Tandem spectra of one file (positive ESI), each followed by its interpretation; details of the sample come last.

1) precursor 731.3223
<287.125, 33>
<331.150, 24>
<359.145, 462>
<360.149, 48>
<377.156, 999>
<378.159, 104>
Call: Ion formula probably C36H52NaO14+. (p = 0.67). tR 203 s.
Assigned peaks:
377.156 C18H26NaO7+
359.145 C18H24NaO6+

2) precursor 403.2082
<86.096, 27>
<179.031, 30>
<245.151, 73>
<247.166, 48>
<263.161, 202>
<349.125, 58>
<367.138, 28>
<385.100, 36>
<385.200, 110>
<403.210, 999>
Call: By mass alone: 86.096 C5H12N+. tR 203 s.

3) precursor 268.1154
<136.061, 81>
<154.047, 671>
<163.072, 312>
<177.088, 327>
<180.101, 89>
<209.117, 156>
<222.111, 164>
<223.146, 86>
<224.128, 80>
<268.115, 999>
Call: Neutral losses: CH2O2 to 222.111. By mass alone: 136.061 C5H6N5+. tR 203 s.

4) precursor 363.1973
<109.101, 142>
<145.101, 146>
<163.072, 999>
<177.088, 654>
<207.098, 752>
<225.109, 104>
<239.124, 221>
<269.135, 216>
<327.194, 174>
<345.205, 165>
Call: Ion C13H27N6O6+, likely [M+H]+ of C13H26N6O6; structure open. Class: Organonitrogen compounds. (p = 0.88). tR 204 s.
Candidates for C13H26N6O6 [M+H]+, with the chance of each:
COCN(COC)c1nc(N(CO)CO)nc(N(COC)COC)n1, p=0.20
COCN(CO)c1nc(N(CO)COC)nc(N(COC)COC)n1, p=0.19
other, p=0.61
Assigned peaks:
269.135 C10H17N6O3+ loss of C3H10O3
239.124 C8H19N2O6+
177.088 C7H9N6+
163.072 C6H7N6+
109.101 C8H13+

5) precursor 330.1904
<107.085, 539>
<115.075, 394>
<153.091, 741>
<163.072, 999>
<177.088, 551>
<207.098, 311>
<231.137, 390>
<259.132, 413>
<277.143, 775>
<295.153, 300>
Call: Ion C16H28NO6+, likely [M+NH4]+ of C16H24O6; structure open. (p = 0.99). tR 205 s.
Assigned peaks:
295.153 C16H23O5+ loss of H2O + NH3
277.143 C16H21O4+ loss of 2 H2O + NH3
259.132 C16H19O3+ loss of H9NO3
231.137 C15H19O2+ loss of CH9NO4
153.091 C9H13O2+
115.075 C6H11O2+
107.085 C8H11+

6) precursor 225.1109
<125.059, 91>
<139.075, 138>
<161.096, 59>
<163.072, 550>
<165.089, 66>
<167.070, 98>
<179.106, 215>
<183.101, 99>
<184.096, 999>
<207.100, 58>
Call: The ion is C12H17O4+. A better scan would help confirm this. Much of the strong signal is not assigned to this ion. tR 205 s.

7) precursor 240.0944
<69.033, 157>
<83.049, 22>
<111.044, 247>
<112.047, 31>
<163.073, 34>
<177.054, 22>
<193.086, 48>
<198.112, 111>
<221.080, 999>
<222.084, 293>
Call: Ion C12H15O5+, likely [M+H]+ of C12H14O5; structure open. What was isolated is the M+1 isotope of that ion. (p = 0.92). tR 205 s.

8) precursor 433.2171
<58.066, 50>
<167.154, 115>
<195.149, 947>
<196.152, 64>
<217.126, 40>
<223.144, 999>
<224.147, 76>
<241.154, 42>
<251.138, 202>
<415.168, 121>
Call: By mass alone: 167.154 C10H19N2+. Ranked ion formulas (unconfirmed): C20H37N2O4S2+ (score 0.12, explains 74%). tR 206 s.

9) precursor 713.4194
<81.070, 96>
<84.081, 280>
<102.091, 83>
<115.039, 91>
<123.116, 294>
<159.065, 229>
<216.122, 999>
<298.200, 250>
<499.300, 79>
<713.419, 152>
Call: Ion formula probably C36H61N2O12+. (p = 0.67). tR 207 s.
Assigned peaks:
713.419 precursor
499.300 C25H43N2O8+
298.200 C16H28NO4+
216.122 C10H18NO4+
159.065 C7H11O4+
123.116 C9H15+
115.039 C5H7O3+
102.091 C5H12NO+
84.081 C5H10N+
81.070 C6H9+

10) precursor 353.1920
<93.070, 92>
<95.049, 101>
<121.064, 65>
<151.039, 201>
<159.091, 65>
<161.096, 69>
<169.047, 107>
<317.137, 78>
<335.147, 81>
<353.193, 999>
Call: Ion formula probably C17H30NaO6+. This ion alone may not settle the call. (p = 0.70). tR 207 s.
Assigned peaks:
353.193 precursor
169.047 C6H10NaO4+
161.096 C11H13O+
151.039 C8H7O3+
121.064 C8H9O+
95.049 C6H7O+
93.070 C7H9+

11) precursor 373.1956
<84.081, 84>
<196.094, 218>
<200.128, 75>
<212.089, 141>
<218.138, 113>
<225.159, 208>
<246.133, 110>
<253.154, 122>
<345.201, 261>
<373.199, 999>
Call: Neutral losses: CO to 345.201. Ranked ion formulas (unconfirmed): C17H29N2O7+ (score 0.67, explains 93%). Assuming C17H29N2O7+: peaks explained: 345.201 C16H29N2O6+, 253.154 C13H21N2O3+, 246.133 C11H20NO5+, 225.159 C12H21N2O2+, 218.138 C10H20NO4+, 200.128 C10H18NO3+, 84.081 C5H10N+. tR 208 s.

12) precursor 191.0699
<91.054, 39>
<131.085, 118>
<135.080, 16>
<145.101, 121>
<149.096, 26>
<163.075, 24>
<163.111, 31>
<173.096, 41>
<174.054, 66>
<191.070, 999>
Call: The ion is C11H11O3+. A better scan would help confirm this. tR 208 s.

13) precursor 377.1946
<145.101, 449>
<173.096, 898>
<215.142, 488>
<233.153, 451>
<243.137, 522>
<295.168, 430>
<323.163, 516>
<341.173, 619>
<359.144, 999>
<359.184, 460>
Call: Ion C21H29O6+, likely [M+H]+ of C21H28O6; structure open. (p = 0.85). tR 208 s.
Candidates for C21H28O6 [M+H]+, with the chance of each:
CC12OC=C3CCC4C(C(=O)OC(CO1)C32)C(O)C=C1CC(O)CCC14C, p=0.11
CC12CCC(O)CC1=CCC1C(=O)OC3COC4(C)OC=C(CCC12)C34O, p=0.06
other, p=0.83
Assigned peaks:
359.184 C21H27O5+ loss of H2O
341.173 C21H25O4+ loss of 2 H2O
323.163 C21H23O3+ loss of 3 H2O
295.168 C20H23O2+ loss of CH6O4
243.137 C16H19O2+
233.153 C15H21O2+
215.142 C15H19O+
173.096 C12H13O+
145.101 C11H13+

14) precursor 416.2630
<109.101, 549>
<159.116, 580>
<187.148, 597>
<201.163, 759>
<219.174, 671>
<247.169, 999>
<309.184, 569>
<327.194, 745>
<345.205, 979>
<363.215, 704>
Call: Ion formula probably C21H38NO7+. (p = 0.78). tR 208 s.
Assigned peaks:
363.215 C21H31O5+ loss of 2 H2O + NH3
345.205 C21H29O4+ loss of H9NO3
327.194 C21H27O3+ loss of H11NO4
219.174 C15H23O+
201.163 C15H21+
187.148 C14H19+
159.116 C12H15+
109.101 C8H13+

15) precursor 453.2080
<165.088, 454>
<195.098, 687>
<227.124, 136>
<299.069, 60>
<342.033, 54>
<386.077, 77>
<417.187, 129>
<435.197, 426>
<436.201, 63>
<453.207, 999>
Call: Ion C21H34NaO9+, likely [M+Na]+ of C21H34O9; structure open. A better scan would help confirm this. (p = 0.86). tR 209 s.
Assigned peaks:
453.207 precursor
435.197 C21H32NaO8+ loss of H2O
227.124 C10H20NaO4+
195.098 C9H16NaO3+
165.088 C8H14NaO2+

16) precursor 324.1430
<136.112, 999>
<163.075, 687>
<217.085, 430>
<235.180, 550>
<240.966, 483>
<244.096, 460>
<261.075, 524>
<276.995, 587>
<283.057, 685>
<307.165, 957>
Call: Reads as metal adduct ion. (p = 0.63). tR 210 s.

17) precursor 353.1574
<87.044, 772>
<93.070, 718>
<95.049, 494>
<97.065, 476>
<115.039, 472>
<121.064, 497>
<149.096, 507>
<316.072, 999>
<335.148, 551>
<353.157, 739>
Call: Ion formula probably C18H25O7+. (p = 0.72). tR 211 s.
Assigned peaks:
353.157 precursor
335.148 C18H23O6+ loss of H2O
149.096 C10H13O+
121.064 C8H9O+
115.039 C5H7O3+
97.065 C6H9O+
95.049 C6H7O+
93.070 C7H9+
87.044 C4H7O2+

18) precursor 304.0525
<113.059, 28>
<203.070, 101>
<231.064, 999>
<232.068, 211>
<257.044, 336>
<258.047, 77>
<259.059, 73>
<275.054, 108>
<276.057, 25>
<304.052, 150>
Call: The ion is C15H11O7+. What was isolated is the M+1 isotope of that ion. (p = 0.97). tR 211 s.

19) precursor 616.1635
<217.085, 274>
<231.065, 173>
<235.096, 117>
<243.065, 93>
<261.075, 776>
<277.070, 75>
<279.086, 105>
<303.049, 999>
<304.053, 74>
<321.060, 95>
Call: Ion C29H30NO14+, likely [M+NH4]+ of C29H26O14; structure open. A better scan would help confirm this. (p = 0.79). tR 212 s.
Assigned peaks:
321.060 C15H13O8+
303.049 C15H11O7+
279.086 C14H15O6+
277.070 C14H13O6+
261.075 C14H13O5+
243.065 C14H11O4+
235.096 C13H15O4+
231.065 C13H11O4+
217.085 C13H13O3+

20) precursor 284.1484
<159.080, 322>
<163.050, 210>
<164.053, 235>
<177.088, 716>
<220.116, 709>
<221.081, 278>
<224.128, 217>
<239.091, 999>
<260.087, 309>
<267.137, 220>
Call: Ion formula probably C14H22NO5+. (p = 0.58). tR 212 s.
Assigned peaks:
239.091 C12H15O5+ loss of C2H7N
224.128 C12H18NO3+ loss of C2H4O2
221.081 C12H13O4+ loss of C2H9NO
159.080 C11H11O+

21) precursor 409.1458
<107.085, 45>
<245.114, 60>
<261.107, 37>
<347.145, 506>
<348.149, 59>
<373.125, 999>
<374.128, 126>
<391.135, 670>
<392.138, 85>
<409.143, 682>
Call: Neutral losses: H2O to 391.135, 2 H2O to 373.125. tR 213 s.

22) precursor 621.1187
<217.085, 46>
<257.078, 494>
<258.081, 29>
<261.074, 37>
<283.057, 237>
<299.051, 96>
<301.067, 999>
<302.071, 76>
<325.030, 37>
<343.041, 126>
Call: Ion formula probably C29H26NaO14+. This ion alone may not settle the call. (p = 0.76). tR 213 s.
Assigned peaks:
343.041 C15H12NaO8+
301.067 C14H14NaO6+
299.051 C14H12NaO6+
283.057 C14H12NaO5+
257.078 C13H14NaO4+
217.085 C13H13O3+

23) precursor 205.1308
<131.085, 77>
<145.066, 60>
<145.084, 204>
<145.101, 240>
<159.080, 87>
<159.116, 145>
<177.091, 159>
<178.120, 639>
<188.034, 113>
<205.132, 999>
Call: Ion formula probably C10H18N2NaO+. A better scan would help confirm this. tR 213 s.

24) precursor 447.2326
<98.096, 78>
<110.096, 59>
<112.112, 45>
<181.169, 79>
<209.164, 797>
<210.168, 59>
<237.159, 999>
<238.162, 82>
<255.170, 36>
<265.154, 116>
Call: Ranked ion formulas (unconfirmed): C20H35N2O9+ (score 0.59, explains 85%). Assuming C20H35N2O9+: main product ions: 265.154 C14H21N2O3+, 237.159 C13H21N2O2+, 209.164 C12H21N2O+, 181.169 C11H21N2+, 112.112 C7H14N+, 110.096 C7H12N+, 98.096 C6H12N+. tR 213 s.

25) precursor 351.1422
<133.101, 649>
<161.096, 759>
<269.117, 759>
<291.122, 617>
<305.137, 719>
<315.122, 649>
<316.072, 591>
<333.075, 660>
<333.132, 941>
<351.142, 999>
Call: Ion C18H23O7+, likely [M+H]+ of C18H22O7; structure open. (p = 0.80). tR 214 s.
Assigned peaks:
351.142 precursor
333.132 C18H21O6+ loss of H2O
315.122 C18H19O5+ loss of 2 H2O
305.137 C17H21O5+ loss of CH2O2
291.122 C16H19O5+ loss of C2H4O2
269.117 C17H17O3+ loss of CH6O4
161.096 C11H13O+
133.101 C10H13+

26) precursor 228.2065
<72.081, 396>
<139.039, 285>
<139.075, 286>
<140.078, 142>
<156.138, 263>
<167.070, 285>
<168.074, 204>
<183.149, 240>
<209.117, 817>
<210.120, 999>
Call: The ion is C12H26N3O+. A better scan would help confirm this. Much of the strong signal is not assigned to this ion. tR 214 s.

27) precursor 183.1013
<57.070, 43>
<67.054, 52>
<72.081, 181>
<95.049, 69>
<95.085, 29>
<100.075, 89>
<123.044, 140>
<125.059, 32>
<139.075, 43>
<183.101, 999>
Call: The ion is C10H15O3+. (p = 0.98). tR 215 s.
Assigned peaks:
183.101 precursor
139.075 C8H11O2+ loss of C2H4O
125.059 C7H9O2+ loss of C3H6O
123.044 C7H7O2+ loss of C3H8O
95.085 C7H11+ loss of C3H4O3
95.049 C6H7O+ loss of C4H8O2
67.054 C5H7+
57.070 C4H9+

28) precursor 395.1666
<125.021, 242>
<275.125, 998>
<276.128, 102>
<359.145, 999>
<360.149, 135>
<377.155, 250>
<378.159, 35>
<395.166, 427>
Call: Ion C18H28NaO8+, likely [M+Na]+ of C18H28O8; structure open. (p = 0.82). tR 215 s.
Assigned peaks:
395.166 precursor
377.155 C18H26NaO7+ loss of H2O
275.125 C14H20NaO4+
125.021 C4H6NaO3+

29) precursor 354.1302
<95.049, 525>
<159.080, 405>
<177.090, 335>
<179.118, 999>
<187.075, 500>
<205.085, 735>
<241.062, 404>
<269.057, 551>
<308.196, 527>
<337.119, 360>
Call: Reads as calcium adduct ion (CaC11H26N2O8+). (p = 0.52). tR 217 s.

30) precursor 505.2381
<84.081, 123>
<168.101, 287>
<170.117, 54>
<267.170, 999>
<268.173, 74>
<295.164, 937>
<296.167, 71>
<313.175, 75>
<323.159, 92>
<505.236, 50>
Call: Ranked ion formulas (unconfirmed): C22H37N2O11+ (score 0.73, explains 91%); C23H41N2O6S2+ (score 0.11, explains 100%). The first would be C22H36N2O11 as [M+H]+. Assuming C22H37N2O11+: fragment formulas: 323.159 C16H23N2O5+, 313.175 C15H25N2O5+, 295.164 C15H23N2O4+, 267.170 C14H23N2O3+, 170.117 C9H16NO2+, 168.101 C9H14NO2+, 84.081 C5H10N+. tR 219 s.

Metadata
Organism or sample type: Alternaria
Acquired on: Q Exactive
Preparation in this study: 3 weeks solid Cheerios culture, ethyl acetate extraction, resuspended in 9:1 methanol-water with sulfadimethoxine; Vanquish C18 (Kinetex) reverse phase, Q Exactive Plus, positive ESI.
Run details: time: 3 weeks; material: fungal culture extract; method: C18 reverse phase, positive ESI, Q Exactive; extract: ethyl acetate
Dataset: Chemical and Genetic Fungal Diversity
